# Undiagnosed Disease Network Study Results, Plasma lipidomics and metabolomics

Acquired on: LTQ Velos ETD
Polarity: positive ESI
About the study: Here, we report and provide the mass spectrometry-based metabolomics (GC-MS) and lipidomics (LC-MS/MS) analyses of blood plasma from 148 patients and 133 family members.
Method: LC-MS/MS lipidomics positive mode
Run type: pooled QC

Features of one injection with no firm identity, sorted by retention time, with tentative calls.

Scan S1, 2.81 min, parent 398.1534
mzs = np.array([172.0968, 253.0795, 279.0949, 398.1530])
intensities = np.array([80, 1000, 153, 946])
ion = ["C8H14NO3+", "C15H13N2S+ (loss of C6H11NO3)", "C17H15N2S+ (loss of C4H9NO3)", "C21H24N3O3S+ precursor"]
ID: Likely O=C(O)COCCN1CCN(C2=Nc3ccccc3Sc3ccccc32)CC1 (C21H23N3O3S, [M+H]+). (p = 0.74).
Structure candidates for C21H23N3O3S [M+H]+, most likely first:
- O=C(O)COCCN1CCN(C2=Nc3ccccc3Sc3ccccc32)CC1: 0.74
- something else: 0.26

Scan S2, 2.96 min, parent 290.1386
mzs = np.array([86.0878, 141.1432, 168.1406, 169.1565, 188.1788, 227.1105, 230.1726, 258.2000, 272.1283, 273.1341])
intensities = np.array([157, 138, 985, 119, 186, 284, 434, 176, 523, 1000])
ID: Best ion formula, uncertain: C16H20NO4+. A better scan would help confirm this. Much of the strong signal is not assigned to this ion.

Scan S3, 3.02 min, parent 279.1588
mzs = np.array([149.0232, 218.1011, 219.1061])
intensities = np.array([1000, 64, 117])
ion = ["C8H5O3+ (loss of C8H18O)", "", ""]
ID: Likely formula C16H22O4 ([M+H]+, ion C16H23O4+). (p = 0.93).
Structure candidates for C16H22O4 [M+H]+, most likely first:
- Dibutyl phthalate, CCCCOC(=O)c1ccccc1C(=O)OCCCC: 0.30
- Diisobutyl phthalate, CC(C)COC(=O)c1ccccc1C(=O)OCC(C)C: 0.11
- MEHP, CCCCC(CC)COC(=O)c1ccccc1C(=O)O: 0.08
- Octyl hydrogen phthalate, CCCCCCCCOC(=O)c1ccccc1C(=O)O: 0.05
- something else: 0.46

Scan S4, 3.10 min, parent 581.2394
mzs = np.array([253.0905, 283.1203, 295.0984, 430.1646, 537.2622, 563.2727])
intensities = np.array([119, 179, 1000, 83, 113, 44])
ion = ["", "C17H17NO3+•", "C19H11N4+", "C26H24NO5+ (loss of C7H9N3O)", "", ""]
ID: Best ion formula, uncertain: C33H33N4O6+. A better scan would help confirm this. (p = 0.69)

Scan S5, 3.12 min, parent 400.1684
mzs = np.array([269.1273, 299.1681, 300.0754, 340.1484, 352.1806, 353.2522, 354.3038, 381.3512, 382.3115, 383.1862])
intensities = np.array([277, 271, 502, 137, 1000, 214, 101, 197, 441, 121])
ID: The ion is C21H26N3O3S+. A better scan would help confirm this.

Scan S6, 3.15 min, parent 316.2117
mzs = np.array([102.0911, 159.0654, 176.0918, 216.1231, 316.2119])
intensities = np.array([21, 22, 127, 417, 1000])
ion = ["C5H12NO+", "C7H11O4+ (loss of C9H19NO)", "C7H14NO4+ (loss of C9H16O)", "C10H18NO4+ (loss of C6H12O)", "C16H30NO5+ precursor"]
ID: Tentatively COC(=O)CCC(=O)OCCN1C(C)(C)CC(O)CC1(C)C (C16H29NO5, [M+H]+). (p = 0.64).
Structure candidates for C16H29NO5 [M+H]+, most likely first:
- COC(=O)CCC(=O)OCCN1C(C)(C)CC(O)CC1(C)C: 0.64
- C=C(CC(=O)OC)OOCCN1C(C)(C)CC(O)CC1(C)C: 0.06
- COC(=O)CCC(=O)OCCN1C(C)(C)CCC(O)C1(C)C: 0.03
- something else: 0.27

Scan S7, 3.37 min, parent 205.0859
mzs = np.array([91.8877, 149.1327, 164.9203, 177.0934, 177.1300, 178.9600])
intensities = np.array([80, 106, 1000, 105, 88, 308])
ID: Reads as inorganic or metal-containing ion. (p = 0.80)

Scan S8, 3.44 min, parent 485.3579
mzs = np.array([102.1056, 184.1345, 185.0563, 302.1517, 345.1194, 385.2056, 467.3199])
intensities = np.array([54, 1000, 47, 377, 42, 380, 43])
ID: The ion is C26H49N2O6+. A better scan would help confirm this.

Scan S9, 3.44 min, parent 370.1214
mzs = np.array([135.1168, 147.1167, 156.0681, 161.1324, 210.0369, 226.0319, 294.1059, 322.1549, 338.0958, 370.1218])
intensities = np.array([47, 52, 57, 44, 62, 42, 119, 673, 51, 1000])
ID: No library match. Candidate ion formulas, none certain: C19H20N3O3S+, score 0.84. If right, neutral C19H19N3O3S, [M+H]+. Assuming C19H20N3O3S+: fragment formulas: 338.0958 C18H16N3O2S+, 322.1549 C19H20N3O2+, 294.1059 C17H16N3S+, 226.0319 C13H8NOS+, 210.0369 C13H8NS+, 147.1167 C11H15+, 135.1168 C10H15+.

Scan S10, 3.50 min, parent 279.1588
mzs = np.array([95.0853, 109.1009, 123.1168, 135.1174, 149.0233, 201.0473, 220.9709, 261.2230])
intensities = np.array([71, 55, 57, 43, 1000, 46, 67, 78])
ion = ["C7H11+ (loss of C9H12O4)", "C8H13+ (loss of C8H10O4)", "C9H15+ (loss of C7H8O4)", "C10H15+ (loss of C6H8O4)", "C8H5O3+ (loss of C8H18O)", "", "", ""]
ID: Likely formula C16H22O4 ([M+H]+, ion C16H23O4+). A better scan would help confirm this. (p = 0.84).
Structure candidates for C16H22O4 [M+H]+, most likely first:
- Dibutyl phthalate, CCCCOC(=O)c1ccccc1C(=O)OCCCC: 0.10
- Diisobutyl phthalate, CC(C)COC(=O)c1ccccc1C(=O)OCC(C)C: 0.03
- something else: 0.87

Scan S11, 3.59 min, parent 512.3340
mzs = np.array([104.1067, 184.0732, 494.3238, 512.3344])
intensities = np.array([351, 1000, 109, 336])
ion = ["C5H14NO+", "C5H15NO4P+", "C24H49NO7P+ (loss of H2O)", "C24H51NO8P+ precursor"]
ID: Tentatively the lipid LPC 16:0;O (C24H50NO8P, [M+H]+). (p = 0.99)

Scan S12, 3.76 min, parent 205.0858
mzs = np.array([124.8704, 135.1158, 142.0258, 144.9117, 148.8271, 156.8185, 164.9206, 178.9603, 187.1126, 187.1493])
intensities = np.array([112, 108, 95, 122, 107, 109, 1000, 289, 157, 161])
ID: Best ion formula, uncertain: C12H13O3+. A better scan would help confirm this.

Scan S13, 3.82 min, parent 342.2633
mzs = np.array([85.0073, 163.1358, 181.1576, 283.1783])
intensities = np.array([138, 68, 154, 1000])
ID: Best ion formula, uncertain: C19H36NO4+. A better scan would help confirm this.

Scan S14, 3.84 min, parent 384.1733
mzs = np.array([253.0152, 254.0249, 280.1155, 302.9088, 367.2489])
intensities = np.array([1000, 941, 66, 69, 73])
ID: Best ion formula, uncertain: C21H26N3O2S+. A better scan would help confirm this.

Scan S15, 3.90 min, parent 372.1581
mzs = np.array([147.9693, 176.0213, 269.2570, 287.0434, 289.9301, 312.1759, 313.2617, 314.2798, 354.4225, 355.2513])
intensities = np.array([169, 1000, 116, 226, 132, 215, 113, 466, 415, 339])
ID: The ion is C19H23ClN5O+. A better scan would help confirm this. Much of the strong signal is not assigned to this ion.

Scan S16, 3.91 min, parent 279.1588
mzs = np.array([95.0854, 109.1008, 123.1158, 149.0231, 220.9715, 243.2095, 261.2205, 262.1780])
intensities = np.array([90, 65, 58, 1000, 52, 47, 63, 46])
ion = ["C7H11+ (loss of C9H12O4)", "C8H13+ (loss of C8H10O4)", "C9H15+ (loss of C7H8O4)", "C8H5O3+ (loss of C8H18O)", "", "", "", ""]
ID: Likely formula C16H22O4 ([M+H]+, ion C16H23O4+). A better scan would help confirm this. (p = 0.84).
Structure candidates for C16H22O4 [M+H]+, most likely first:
- Dibutyl phthalate, CCCCOC(=O)c1ccccc1C(=O)OCCCC: 0.08
- Diisobutyl phthalate, CC(C)COC(=O)c1ccccc1C(=O)OCC(C)C: 0.03
- Octyl hydrogen phthalate, CCCCCCCCOC(=O)c1ccccc1C(=O)O: 0.03
- something else: 0.86

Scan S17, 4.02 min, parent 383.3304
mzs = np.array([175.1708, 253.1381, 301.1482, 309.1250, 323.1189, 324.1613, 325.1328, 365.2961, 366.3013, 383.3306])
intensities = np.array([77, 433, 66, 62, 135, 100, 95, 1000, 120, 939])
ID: Best ion formula, uncertain: C27H43O+. A better scan would help confirm this. Much of the strong signal is not assigned to this ion.

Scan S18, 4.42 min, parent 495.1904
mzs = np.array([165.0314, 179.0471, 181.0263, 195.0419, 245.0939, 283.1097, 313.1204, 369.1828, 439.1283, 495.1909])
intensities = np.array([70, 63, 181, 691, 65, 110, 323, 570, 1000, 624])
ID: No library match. Candidate ion formulas, none certain: C21H37O9P2+, score 0.61. If right, neutral C21H36O9P2, [M+H]+. Assuming C21H37O9P2+: peaks explained: 439.1283 C17H29O9P2+, 369.1828 C19H30O5P+, 313.1204 C15H22O5P+, 283.1097 C14H20O4P+, 245.0939 C11H18O4P+, 195.0419 C6H12O5P+, 181.0263 C5H10O5P+, 179.0471 C6H12O4P+, 165.0314 C5H10O4P+. Losses from the precursor: C4H8 to 439.1283.

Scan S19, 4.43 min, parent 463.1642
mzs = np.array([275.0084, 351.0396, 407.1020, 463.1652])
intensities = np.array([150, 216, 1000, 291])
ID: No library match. Candidate ion formulas, none certain: C29H23N2O4+, score 0.65. If right, neutral C29H22N2O4, [M+H]+. Losses from the precursor: C4H8 to 407.1020.

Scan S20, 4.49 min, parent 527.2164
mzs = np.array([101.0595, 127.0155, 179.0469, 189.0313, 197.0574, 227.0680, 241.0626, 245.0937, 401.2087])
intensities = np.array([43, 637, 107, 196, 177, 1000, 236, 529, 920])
ion = ["C5H9O2+", "C2H8O4P+", "C6H12O4P+", "C7H10O4P+", "C6H14O5P+", "C7H16O6P+", "C11H14O4P+", "C11H18O4P+", "C20H34O6P+ (loss of C2H7O4P)"]
ID: Likely formula C22H40O10P2 ([M+H]+, ion C22H41O10P2+). (p = 0.81).
Structure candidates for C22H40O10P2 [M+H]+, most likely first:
- COP(=O)(OC)OCC(CO)(CO)COP(=O)(OC)Oc1ccc(C(C)(C)C)cc1C(C)(C)C (in silico): 0.14
- something else: 0.86

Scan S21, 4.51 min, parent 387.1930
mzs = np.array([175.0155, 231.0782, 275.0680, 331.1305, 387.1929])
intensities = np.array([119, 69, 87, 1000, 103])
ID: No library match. Candidate ion formulas, none certain: C19H32O6P+, score 0.18. Losses from the precursor: C4H8 to 331.1305.

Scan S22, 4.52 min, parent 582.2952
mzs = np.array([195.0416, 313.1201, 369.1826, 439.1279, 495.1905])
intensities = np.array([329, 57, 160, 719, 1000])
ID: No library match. Candidate ion formulas, none certain: C26H50NO9P2+, score 0.14.

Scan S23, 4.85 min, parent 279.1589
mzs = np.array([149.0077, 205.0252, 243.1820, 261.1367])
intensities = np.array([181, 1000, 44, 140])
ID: The ion is C16H23O4+. A better scan would help confirm this. Much of the strong signal is not assigned to this ion.

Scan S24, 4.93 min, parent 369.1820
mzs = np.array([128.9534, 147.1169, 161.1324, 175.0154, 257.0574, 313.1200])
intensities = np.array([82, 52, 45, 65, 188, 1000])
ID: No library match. Candidate ion formulas, none certain: C19H30O5P+, score 0.36. Losses from the precursor: C4H8 to 313.1200. Low-mass fragments fit 147.1169 C11H15+.

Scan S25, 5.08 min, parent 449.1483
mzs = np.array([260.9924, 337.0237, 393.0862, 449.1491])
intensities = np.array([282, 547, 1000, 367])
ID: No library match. Candidate ion formulas, none certain: C19H31O8P2+, score 0.32. Losses from the precursor: C4H8 to 393.0862.

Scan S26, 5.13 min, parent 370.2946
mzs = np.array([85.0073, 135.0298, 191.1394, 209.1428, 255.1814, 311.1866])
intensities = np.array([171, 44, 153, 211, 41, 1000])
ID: Best ion formula, uncertain: C21H40NO4+. Much of the strong signal is not assigned to this ion.

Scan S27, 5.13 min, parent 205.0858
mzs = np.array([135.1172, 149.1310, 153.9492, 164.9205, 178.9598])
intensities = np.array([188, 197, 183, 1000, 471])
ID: Reads as inorganic or metal-containing ion. A better scan would help confirm this. (p = 0.78)

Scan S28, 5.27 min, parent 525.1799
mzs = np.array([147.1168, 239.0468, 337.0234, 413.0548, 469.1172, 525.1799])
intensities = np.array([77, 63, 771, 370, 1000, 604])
ion = ["C11H15+", "C11H12O4P+", "C11H15O8P2+ (loss of C14H20)", "C17H19O8P2+ (loss of C8H16)", "C21H27O8P2+ (loss of C4H8)", "C25H35O8P2+ precursor"]
ID: Best ion formula, uncertain: C25H35O8P2+. (p = 0.67).
Structure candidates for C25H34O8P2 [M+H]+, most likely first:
- CC(C)(C)c1ccc(OP2(=O)OCC3(COP(=O)(Oc4ccccc4)OC3)CO2)c(C(C)(C)C)c1 (in silico): 0.13
- something else: 0.87

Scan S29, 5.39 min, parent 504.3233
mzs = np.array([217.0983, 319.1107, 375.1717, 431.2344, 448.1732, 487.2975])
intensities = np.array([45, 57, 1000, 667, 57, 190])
ion = ["C10H18O3P+", "", "C21H28O4P+ (loss of C8H19N)", "C25H36O4P+ (loss of C4H11N)", "", "C29H44O4P+ (loss of NH3)"]
ID: Best ion formula, uncertain: C29H47NO4P+. (p = 0.59).
Structure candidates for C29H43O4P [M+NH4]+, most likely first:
- CC(C)(C)c1cc2c(c(C(C)(C)C)c1)OP(=O)(O)Oc1c(cc(C(C)(C)C)cc1C(C)(C)C)C2: 0.47
- something else: 0.53

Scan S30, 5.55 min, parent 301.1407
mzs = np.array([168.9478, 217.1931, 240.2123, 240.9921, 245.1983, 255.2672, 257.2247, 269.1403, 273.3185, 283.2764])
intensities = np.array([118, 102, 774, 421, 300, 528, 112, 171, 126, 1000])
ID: The ion is C16H22NaO4+. This ion alone may not settle the call. Much of the strong signal is not assigned to this ion.

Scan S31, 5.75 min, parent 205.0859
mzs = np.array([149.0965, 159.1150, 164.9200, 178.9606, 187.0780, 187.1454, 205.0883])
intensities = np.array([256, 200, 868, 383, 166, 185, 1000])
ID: Reads as inorganic or metal-containing ion. (p = 0.80)

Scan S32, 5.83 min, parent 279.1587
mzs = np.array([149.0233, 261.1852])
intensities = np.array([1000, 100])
ion = ["C8H5O3+ (loss of C8H18O)", ""]
ID: Likely formula C16H22O4 ([M+H]+, ion C16H23O4+). A better scan would help confirm this. (p = 0.85).
Structure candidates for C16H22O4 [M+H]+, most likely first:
- Dibutyl phthalate, CCCCOC(=O)c1ccccc1C(=O)OCCCC: 0.27
- Octyl hydrogen phthalate, CCCCCCCCOC(=O)c1ccccc1C(=O)O: 0.08
- Diisobutyl phthalate, CC(C)COC(=O)c1ccccc1C(=O)OCC(C)C: 0.07
- MEHP, CCCCC(CC)COC(=O)c1ccccc1C(=O)O: 0.07
- something else: 0.51

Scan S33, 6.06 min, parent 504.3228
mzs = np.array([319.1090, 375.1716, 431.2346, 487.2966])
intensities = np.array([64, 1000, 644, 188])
ion = ["C17H20O4P+ (loss of C12H27N)", "C21H28O4P+ (loss of C8H19N)", "C25H36O4P+ (loss of C4H11N)", "C29H44O4P+ (loss of NH3)"]
ID: Best ion formula, uncertain: C29H47NO4P+. (p = 0.59).
Structure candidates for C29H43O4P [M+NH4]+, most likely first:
- CC(C)(C)c1cc2c(c(C(C)(C)C)c1)OP(=O)(O)Oc1c(cc(C(C)(C)C)cc1C(C)(C)C)C2: 0.47
- something else: 0.53

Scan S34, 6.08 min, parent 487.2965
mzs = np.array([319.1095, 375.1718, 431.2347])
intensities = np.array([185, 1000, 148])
ion = ["C17H20O4P+ (loss of C12H24)", "C21H28O4P+ (loss of C8H16)", "C25H36O4P+ (loss of C4H8)"]
ID: Tentatively CC(C)(C)c1cc2c(c(C(C)(C)C)c1)OP(=O)(O)Oc1c(cc(C(C)(C)C)cc1C(C)(C)C)C2 (C29H43O4P, [M+H]+). (p = 0.54).
Structure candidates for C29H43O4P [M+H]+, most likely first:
- CC(C)(C)c1cc2c(c(C(C)(C)C)c1)OP(=O)(O)Oc1c(cc(C(C)(C)C)cc1C(C)(C)C)C2: 0.54
- CC(C)(C)c1ccc2c(C(C)(C)C)c1Cc1c(C(C)(C)C)ccc(c1C(C)(C)C)OP(=O)(O)O2: 0.04
- COP1(=O)Oc2c(cc(C(C)(C)C)cc2C(C)(C)C)-c2cc(C(C)(C)C)cc(C(C)(C)C)c2O1: 0.04
- CC(C)(C)c1cc2c(c(C(C)(C)C)c1)Cc1c(cc(C(C)(C)C)cc1C(C)(C)C)OP(=O)(O)O2: 0.04
- something else: 0.34
